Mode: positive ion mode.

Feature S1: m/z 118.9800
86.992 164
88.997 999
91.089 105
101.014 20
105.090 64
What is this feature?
Reads as inorganic or metal-containing ion. This scan alone may not settle the call. Observed at 753 s.

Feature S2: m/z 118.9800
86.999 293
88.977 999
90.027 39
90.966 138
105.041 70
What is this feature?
Reads as inorganic or metal-containing ion. This scan alone may not settle the call. Observed at 776 s.

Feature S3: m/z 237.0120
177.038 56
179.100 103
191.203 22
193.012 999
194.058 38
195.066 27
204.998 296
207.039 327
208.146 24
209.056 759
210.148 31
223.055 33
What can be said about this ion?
Reads as inorganic or metal-containing ion. This scan alone may not settle the call. Observed at 779 s.

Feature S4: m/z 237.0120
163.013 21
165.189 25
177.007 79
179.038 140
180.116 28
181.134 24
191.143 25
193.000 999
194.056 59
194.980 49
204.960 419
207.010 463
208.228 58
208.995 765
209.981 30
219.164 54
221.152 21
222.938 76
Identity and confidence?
Reads as inorganic or metal-containing ion. This scan alone may not settle the call. Observed at 723 s.

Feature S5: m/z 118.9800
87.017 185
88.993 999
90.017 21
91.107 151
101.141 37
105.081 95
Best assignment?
Reads as inorganic or metal-containing ion. This scan alone may not settle the call. Observed at 750 s.

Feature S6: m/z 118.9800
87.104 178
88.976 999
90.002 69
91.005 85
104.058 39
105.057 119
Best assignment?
Reads as inorganic or metal-containing ion. This scan alone may not settle the call. Observed at 752 s.

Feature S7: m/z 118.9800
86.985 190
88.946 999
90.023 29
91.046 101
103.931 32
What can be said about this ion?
Reads as inorganic or metal-containing ion. Observed at 773 s.

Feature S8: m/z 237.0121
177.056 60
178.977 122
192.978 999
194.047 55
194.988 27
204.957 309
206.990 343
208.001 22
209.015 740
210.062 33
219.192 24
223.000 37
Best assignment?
Reads as inorganic or metal-containing ion. This scan alone may not settle the call. Observed at 782 s.

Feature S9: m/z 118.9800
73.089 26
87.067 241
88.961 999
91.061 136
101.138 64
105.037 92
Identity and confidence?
Reads as inorganic or metal-containing ion. This scan alone may not settle the call. Observed at 782 s.

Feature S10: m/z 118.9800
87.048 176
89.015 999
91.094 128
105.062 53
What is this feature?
Reads as inorganic or metal-containing ion. This scan alone may not settle the call. Observed at 774 s.

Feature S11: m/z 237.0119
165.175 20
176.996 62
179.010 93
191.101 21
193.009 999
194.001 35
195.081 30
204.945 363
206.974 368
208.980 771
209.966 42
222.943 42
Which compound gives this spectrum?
Reads as inorganic or metal-containing ion. This scan alone may not settle the call. Observed at 781 s.

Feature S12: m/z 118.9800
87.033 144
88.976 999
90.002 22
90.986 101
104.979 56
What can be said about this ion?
Reads as inorganic or metal-containing ion. Observed at 759 s.

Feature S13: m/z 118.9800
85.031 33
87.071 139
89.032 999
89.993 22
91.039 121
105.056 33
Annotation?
Reads as inorganic or metal-containing ion. This scan alone may not settle the call. Observed at 771 s.

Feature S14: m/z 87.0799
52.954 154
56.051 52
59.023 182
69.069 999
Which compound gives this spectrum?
C5H11O+; most likely C5H10O as [M+H]+. No structure assigned. Observed at 733 s.
Annotated peaks: 69.069 C5H9+ (loss of H2O)
Structure candidates for C5H10O [M+H]+, most likely first: Cyclopentanol, OC1CCCC1: 0.35; 2-Methyltetrahydrofuran, CC1CCCO1: 0.05; 2-methyl-3-buten-2-ol, C=CC(C)(C)O: 0.04; none of these: 0.56

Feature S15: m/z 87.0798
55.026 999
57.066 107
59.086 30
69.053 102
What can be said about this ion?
Best ion formula, uncertain: C5H11O+. This scan alone may not settle the call. Some main peaks are unassigned, so the spectrum may be mixed. Observed at 738 s.

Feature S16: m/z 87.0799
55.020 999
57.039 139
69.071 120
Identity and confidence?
Best ion formula, uncertain: C5H11O+. This scan alone may not settle the call. Some main peaks are unassigned, so the spectrum may be mixed. Observed at 723 s.

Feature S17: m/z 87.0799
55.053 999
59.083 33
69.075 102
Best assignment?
Best ion formula, uncertain: C5H11O+. Observed at 732 s.
Annotated peaks: 55.053 C4H7+ (loss of CH4O)
Structure candidates for C5H10O [M+H]+, most likely first: 2-methylbutanal, CCC(C)C=O: 0.31; none of these: 0.69

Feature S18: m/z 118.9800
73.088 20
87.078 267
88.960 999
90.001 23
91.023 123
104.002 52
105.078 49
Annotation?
Reads as inorganic or metal-containing ion. This scan alone may not settle the call. Observed at 783 s.

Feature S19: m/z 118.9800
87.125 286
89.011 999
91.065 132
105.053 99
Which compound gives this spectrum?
Reads as inorganic or metal-containing ion. This scan alone may not settle the call. Observed at 756 s.

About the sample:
Acquired on: LTQ Orbitrap Velos (Thermo Scientific)
Sample metadata: run type: pooled QC
Project: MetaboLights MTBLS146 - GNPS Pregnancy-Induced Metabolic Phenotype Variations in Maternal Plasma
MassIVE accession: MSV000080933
